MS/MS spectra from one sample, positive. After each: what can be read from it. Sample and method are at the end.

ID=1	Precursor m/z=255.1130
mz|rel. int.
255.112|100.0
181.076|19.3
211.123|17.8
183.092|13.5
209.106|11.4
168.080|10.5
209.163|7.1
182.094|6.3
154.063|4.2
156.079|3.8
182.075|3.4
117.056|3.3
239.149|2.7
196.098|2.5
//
Neutral losses: CO2 to 211.123, CH2O2 to 209.106. No formula scored well. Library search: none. Retention 2.8 min.

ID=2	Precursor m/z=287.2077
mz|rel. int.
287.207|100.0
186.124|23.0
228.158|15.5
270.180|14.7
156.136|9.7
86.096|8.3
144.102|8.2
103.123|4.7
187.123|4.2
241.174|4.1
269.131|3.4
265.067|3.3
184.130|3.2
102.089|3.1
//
C13H27N4O3+; most likely C13H26N4O3 as [M+H]+. No structure assigned. A better scan would help confirm this. Retention 2.8 min.
Peak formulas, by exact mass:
86.096 C5H12N+
103.123 C5H15N2+
144.102 C7H14NO2+
186.124 C8H16N3O2+
187.123 C12H15N2+
228.158 C12H22NO3+ (loss of CH5N3)
270.180 C13H24N3O3+ (loss of NH3)
287.207 C13H27N4O3+ precursor

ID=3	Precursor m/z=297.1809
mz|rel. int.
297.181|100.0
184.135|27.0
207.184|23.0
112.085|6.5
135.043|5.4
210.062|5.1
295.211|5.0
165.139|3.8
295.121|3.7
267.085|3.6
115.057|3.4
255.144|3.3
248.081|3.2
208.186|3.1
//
Neutral losses: C5H8O4 to 165.139. No formula scored well. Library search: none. Retention 2.8 min.

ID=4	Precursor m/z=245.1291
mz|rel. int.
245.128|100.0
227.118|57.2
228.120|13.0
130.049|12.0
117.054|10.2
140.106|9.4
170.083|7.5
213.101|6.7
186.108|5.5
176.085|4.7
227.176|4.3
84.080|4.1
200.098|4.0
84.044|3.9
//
Tentative composition C14H17N2O2+. Retention 2.8 min.
Peak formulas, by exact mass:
84.044 C4H6NO+
84.080 C5H10N+
140.106 C8H14NO+
170.083 C11H10N2+•
213.101 C13H13N2O+ (loss of CH4O)
227.118 C14H15N2O+ (loss of H2O)
245.128 C14H17N2O2+ precursor

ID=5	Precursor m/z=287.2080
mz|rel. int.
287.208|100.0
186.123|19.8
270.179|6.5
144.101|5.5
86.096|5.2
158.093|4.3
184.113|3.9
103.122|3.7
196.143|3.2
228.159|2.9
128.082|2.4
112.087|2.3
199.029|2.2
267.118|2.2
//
Tentative composition C13H27N4O3+. Retention 2.8 min.
Peak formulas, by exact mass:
86.096 C5H12N+
103.122 C5H15N2+
112.087 C5H10N3+
128.082 C5H10N3O+
144.101 C7H14NO2+
186.123 C8H16N3O2+
196.143 C10H18N3O+ (loss of C3H9NO2)
228.159 C12H22NO3+ (loss of CH5N3)
270.179 C13H24N3O3+ (loss of NH3)
287.208 C13H27N4O3+ precursor

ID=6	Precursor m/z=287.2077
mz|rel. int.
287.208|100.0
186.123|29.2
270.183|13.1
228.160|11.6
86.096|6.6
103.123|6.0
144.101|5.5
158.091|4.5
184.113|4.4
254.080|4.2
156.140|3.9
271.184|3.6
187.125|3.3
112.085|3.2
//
Tentative composition C13H27N4O3+. Retention 2.8 min.
Peak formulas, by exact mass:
86.096 C5H12N+
103.123 C5H15N2+
144.101 C7H14NO2+
158.091 C6H12N3O2+
186.123 C8H16N3O2+
228.160 C12H22NO3+ (loss of CH5N3)
287.208 C13H27N4O3+ precursor

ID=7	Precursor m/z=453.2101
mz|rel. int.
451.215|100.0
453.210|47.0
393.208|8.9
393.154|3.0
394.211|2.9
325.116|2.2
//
Tentative composition C24H31F2O6+. A better scan would help confirm this. Some main peaks are unassigned, so the spectrum may be mixed. Retention 2.8 min.

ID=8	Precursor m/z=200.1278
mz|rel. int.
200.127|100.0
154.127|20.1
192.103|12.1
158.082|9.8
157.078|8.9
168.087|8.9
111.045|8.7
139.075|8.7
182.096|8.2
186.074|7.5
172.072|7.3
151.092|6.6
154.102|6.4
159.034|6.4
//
Tentative composition C10H18NO3+. Retention 2.8 min.

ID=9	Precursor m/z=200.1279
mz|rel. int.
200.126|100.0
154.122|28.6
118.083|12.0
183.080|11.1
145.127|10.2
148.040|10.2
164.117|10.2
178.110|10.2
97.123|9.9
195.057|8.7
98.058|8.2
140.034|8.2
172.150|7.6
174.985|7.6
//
Composition C10H18NO3+; not identified further. Retention 2.9 min.

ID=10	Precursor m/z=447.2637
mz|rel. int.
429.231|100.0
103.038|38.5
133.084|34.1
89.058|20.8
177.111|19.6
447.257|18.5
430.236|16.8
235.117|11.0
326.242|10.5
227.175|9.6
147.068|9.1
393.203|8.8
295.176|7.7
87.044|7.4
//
Fragments with one fitting formula: 103.038 C4H7O3+, 87.044 C4H7O2+. No formula scored well. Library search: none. Retention 2.9 min.

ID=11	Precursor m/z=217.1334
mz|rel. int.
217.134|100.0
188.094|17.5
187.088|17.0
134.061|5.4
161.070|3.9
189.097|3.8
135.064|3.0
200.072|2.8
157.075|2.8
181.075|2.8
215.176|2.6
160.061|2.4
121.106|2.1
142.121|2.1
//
C13H17N2O+; most likely C13H16N2O as [M+H]+. No structure assigned. Retention 2.9 min.

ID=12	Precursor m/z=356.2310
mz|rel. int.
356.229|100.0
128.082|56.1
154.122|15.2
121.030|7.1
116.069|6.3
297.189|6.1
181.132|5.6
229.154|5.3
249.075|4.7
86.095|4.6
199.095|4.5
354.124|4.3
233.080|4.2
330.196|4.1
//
Fragments with one fitting formula: 86.095 C5H12N+. No formula scored well. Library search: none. Retention 2.9 min.

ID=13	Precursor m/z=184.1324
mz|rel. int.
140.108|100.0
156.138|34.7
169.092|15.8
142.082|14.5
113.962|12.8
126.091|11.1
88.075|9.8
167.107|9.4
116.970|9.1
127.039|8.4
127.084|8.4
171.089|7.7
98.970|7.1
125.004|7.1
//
Composition C10H18NO2+; not identified further. A better scan would help confirm this. Retention 2.9 min.

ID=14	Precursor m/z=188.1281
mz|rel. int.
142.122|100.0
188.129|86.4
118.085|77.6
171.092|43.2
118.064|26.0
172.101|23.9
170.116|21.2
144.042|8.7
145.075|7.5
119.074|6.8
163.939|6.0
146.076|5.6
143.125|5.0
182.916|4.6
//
C9H18NO3+; most likely C9H17NO3 as [M+H]+. No structure assigned. A better scan would help confirm this. Retention 2.9 min.
Peak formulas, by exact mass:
118.085 C5H12NO2+ (loss of C4H6O)
142.122 C8H16NO+ (loss of CH2O2)
188.129 C9H18NO3+ precursor

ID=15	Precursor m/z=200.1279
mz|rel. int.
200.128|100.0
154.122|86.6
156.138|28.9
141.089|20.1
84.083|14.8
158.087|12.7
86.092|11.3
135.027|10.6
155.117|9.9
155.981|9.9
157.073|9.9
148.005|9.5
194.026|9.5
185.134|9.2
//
Composition C10H18NO3+; not identified further. Retention 2.9 min.

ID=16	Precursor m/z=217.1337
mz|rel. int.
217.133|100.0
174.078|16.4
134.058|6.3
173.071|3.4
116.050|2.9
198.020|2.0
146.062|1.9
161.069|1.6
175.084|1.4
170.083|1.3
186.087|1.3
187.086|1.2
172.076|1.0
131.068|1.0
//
C13H17N2O+; most likely C13H16N2O as [M+H]+. No structure assigned. Retention 3.0 min.
Peak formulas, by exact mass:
116.050 C8H6N+
172.076 C11H10NO+ (loss of C2H7N)
173.071 C10H9N2O+ (loss of C3H8)
174.078 C10H10N2O+•
187.086 C11H11N2O+ (loss of C2H6)
217.133 C13H17N2O+ precursor

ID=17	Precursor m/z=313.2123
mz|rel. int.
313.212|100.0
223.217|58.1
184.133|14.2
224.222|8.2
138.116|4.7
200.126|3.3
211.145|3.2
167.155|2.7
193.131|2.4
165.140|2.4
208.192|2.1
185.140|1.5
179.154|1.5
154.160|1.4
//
Tentative composition C16H29N2O4+. This ion alone may not settle the call. Retention 3.0 min.
Peak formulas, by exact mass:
184.133 C10H18NO2+
223.217 C14H27N2+ (loss of C2H2O4)
313.212 C16H29N2O4+ precursor

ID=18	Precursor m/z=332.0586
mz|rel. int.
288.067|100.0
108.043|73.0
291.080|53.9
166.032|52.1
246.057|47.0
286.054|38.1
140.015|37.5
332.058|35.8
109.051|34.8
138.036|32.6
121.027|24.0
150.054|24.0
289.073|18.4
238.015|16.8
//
Neutral losses: CO2 to 288.067, C3H2O3 to 246.057. No formula scored well. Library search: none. Retention 3.0 min.

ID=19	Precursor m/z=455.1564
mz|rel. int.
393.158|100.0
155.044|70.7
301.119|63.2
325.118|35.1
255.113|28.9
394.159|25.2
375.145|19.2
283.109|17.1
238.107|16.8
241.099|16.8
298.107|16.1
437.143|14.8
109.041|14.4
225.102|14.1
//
Neutral losses: H2O to 437.143. Fragments with one fitting formula: 155.044 C6H7N2O3+. Formula candidates: C20H28N2O8P+ 0.37. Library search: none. Retention 3.0 min.

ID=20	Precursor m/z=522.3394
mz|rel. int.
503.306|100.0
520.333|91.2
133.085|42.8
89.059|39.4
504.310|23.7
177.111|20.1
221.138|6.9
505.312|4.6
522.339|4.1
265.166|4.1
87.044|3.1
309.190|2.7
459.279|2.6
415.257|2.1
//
Tentatively undecaethylene glycol, OCCOCCOCCOCCOCCOCCOCCOCCOCCOCCOCCO (C22H46O12, [M+NH4]+). The selected precursor is its M+2 isotope peak. Retention 3.0 min.

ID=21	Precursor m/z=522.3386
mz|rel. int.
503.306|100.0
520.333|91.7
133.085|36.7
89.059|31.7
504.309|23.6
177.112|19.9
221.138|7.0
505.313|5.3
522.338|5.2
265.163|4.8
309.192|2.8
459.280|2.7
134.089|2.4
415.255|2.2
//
Tentatively undecaethylene glycol, OCCOCCOCCOCCOCCOCCOCCOCCOCCOCCOCCO (C22H46O12, [M+NH4]+). The selected precursor is its M+2 isotope peak. Retention 3.0 min.

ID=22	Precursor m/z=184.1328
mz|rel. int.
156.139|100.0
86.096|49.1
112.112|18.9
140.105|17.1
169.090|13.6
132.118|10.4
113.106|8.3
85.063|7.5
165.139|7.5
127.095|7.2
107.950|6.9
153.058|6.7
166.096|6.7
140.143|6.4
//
C10H18NO2+; most likely C10H17NO2 as [M+H]+. No structure assigned. Retention 3.0 min.

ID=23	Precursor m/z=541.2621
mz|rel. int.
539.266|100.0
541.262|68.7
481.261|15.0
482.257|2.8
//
Tentative composition C22H46KO12+. A better scan would help confirm this. Retention 3.0 min.

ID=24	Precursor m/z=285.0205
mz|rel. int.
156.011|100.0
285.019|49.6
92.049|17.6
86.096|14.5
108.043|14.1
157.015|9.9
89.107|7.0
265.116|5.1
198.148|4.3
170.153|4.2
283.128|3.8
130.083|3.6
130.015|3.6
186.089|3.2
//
Likely Sulfachloropyridazine, Nc1ccc(S(=O)(=O)Nc2ccc(Cl)nn2)cc1 (C10H9ClN4O2S, [M+H]+). Retention 3.0 min.
Peak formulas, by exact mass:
92.049 C6H6N+ (*c1ccc(N)cc1)
108.043 C6H6NO+
156.011 C6H6NO2S+ (*S(=O)(=O)c1ccc(N)cc1)
285.019 C10H10ClN4O2S+ precursor
Possible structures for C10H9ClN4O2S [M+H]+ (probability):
Sulfachloropyridazine, Nc1ccc(S(=O)(=O)Nc2ccc(Cl)nn2)cc1 (87%)
Sulfaclozine, Nc1ccc(S(=O)(=O)Nc2cncc(Cl)n2)cc1 (4%)
other (9%)

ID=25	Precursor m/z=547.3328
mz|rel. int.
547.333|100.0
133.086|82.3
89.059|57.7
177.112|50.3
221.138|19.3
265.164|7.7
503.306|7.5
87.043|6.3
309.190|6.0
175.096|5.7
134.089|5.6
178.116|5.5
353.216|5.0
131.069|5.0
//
Likely dodecaethylene glycol, OCCOCCOCCOCCOCCOCCOCCOCCOCCOCCOCCOCCO (C24H50O13, [M+H]+). Retention 3.1 min.
Peak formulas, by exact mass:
87.043 C4H7O2+
89.059 C4H9O2+ (*CCOCCO)
131.069 C6H11O3+
133.086 C6H13O3+ (*CCOCCOCCO)
175.096 C8H15O4+
177.112 C8H17O4+ (*CCOCCOCCOCCO)
221.138 C10H21O5+ (*CCOCCOCCOCCOCCO)
265.164 C12H25O6+ (*CCOCCOCCOCCOCCOCCO)
309.190 C14H29O7+ (*CCOCCOCCOCCOCCOCCOCCO)
353.216 C16H33O8+ (*CCOCCOCCOCCOCCOCCOCCOCCO)
503.306 C22H47O12+ (loss of C2H4O)
547.333 C24H51O13+ precursor
Possible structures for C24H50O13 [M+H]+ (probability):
dodecaethylene glycol, OCCOCCOCCOCCOCCOCCOCCOCCOCCOCCOCCOCCO (71%)
other (29%)

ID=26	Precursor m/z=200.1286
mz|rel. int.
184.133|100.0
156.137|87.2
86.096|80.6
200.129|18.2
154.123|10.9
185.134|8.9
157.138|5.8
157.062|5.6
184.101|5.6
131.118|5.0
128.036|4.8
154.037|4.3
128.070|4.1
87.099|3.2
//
Composition C10H18NO3+; not identified further. Retention 3.1 min.
Peak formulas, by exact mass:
86.096 C5H12N+
128.070 C6H10NO2+ (loss of C4H8O)
156.137 C9H18NO+ (loss of CO2)
200.129 C10H18NO3+ precursor

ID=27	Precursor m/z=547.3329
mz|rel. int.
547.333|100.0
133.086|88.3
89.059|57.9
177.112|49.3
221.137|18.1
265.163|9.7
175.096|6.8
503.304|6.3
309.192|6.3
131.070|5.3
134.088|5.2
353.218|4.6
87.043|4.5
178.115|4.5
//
Likely dodecaethylene glycol, OCCOCCOCCOCCOCCOCCOCCOCCOCCOCCOCCOCCO (C24H50O13, [M+H]+). Retention 3.1 min.
Peak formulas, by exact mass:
87.043 C4H7O2+
89.059 C4H9O2+ (*CCOCCO)
131.070 C6H11O3+
133.086 C6H13O3+ (*CCOCCOCCO)
175.096 C8H15O4+
177.112 C8H17O4+ (*CCOCCOCCOCCO)
221.137 C10H21O5+ (*CCOCCOCCOCCOCCO)
265.163 C12H25O6+ (*CCOCCOCCOCCOCCOCCO)
503.304 C22H47O12+ (loss of C2H4O)
547.333 C24H51O13+ precursor
Possible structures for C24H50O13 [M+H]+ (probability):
dodecaethylene glycol, OCCOCCOCCOCCOCCOCCOCCOCCOCCOCCOCCOCCO (71%)
other (29%)

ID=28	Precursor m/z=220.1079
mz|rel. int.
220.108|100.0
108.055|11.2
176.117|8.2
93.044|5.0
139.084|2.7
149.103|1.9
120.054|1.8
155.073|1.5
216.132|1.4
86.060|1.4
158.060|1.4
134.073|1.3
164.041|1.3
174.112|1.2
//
Tentative composition C11H14N3O2+. Retention 3.1 min.
Peak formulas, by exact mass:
86.060 C4H8NO+
93.044 C5H5N2+
108.055 C5H6N3+
120.054 C6H6N3+
134.073 C9H10O+•
158.060 C10H8NO+ (loss of CH6N2O)
176.117 C10H14N3+ (loss of CO2)
220.108 C11H14N3O2+ precursor

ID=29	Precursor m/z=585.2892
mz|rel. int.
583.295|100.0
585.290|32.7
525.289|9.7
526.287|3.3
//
Tentative composition C24H50KO13+. This ion alone may not settle the call. Some main peaks are unassigned, so the spectrum may be mixed. Retention 3.1 min.

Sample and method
Sample origin: Homo sapiens
Acquired on: maXis
Study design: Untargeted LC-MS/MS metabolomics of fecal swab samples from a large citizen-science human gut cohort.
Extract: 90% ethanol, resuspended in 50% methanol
Material: feces
Clinical group: unhealthy (not otherwise specified)
Data set: AmericanGut3K dataset
